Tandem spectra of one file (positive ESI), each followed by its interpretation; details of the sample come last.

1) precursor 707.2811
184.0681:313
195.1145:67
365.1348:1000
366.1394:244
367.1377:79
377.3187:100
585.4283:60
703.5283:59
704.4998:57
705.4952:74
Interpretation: Tentative composition C40H44NaO10+. Confidence 0.79. tR 9.3 min.

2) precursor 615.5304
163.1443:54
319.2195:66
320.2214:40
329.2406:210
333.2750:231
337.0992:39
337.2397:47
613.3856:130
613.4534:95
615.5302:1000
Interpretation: Tentative composition C38H72NaO4+. Another ion of the same compound would help confirm this. tR 9.6 min.

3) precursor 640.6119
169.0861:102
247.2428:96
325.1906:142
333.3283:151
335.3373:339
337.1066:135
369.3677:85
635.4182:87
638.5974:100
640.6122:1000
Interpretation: Small ions: 169.0861 C9H13O3+. No formula scored well. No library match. tR 9.7 min.

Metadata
Sample origin: Homo sapiens
MS platform: maXis
Study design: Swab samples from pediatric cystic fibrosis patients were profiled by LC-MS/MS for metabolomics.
Clinical group: pediatric cystic fibrosis
Method: maXis LC-MS/MS
Data set: Pediatric CF samples
